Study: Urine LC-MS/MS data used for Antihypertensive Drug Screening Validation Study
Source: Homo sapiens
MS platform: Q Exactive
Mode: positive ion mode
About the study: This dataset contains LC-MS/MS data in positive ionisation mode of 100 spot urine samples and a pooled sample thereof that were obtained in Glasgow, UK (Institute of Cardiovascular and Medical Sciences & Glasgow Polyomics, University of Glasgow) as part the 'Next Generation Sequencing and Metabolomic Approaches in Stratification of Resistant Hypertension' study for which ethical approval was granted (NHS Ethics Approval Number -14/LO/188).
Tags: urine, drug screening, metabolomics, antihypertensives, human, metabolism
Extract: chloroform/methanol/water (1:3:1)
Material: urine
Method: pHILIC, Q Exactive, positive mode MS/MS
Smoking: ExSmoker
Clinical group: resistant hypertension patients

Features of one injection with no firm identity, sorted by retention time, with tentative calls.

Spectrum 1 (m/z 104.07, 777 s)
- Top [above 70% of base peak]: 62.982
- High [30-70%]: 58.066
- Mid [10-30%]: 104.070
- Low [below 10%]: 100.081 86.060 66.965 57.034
Low-mass fragments fit 57.034 C3H5O+.

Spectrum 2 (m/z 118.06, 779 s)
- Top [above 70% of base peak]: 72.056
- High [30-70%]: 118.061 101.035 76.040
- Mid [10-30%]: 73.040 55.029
Low-mass fragments fit 101.035 C3H5N2O2+, 76.040 C2H6NO2+, 73.040 C2H5N2O+, 72.056 C2H6N3+, 55.029 C2H3N2+.

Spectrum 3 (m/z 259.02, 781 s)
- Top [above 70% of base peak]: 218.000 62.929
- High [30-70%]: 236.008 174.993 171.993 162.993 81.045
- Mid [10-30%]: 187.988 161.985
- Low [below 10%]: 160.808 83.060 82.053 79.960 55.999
Unknown.

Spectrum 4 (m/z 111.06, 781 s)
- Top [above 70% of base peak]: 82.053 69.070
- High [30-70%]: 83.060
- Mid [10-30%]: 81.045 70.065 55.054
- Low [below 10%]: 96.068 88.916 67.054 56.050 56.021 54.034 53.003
No confident match or formula.

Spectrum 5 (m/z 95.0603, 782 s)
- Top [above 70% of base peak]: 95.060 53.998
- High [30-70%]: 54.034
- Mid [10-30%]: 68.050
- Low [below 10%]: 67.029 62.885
Low-mass fragments fit 68.050 C4H6N+.

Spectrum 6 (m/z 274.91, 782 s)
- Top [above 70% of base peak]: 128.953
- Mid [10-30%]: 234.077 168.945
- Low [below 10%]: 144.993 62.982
Likely inorganic or metal-containing ion. Estimated probability 0.80.

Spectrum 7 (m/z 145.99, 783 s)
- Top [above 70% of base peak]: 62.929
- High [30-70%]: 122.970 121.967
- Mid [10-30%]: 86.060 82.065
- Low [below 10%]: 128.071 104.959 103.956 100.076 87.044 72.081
Likely inorganic or metal-containing ion. Estimated probability 0.80.

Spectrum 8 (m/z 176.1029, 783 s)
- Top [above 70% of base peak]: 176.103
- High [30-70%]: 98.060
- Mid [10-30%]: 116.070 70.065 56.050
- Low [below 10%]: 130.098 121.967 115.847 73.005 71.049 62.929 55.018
Low-mass fragments fit 98.060 C5H8NO+, 71.049 C4H7O+, 70.065 C4H8N+, 56.050 C3H6N+, 55.018 C3H3O+. Possible markers: 70.065 (proline immonium).
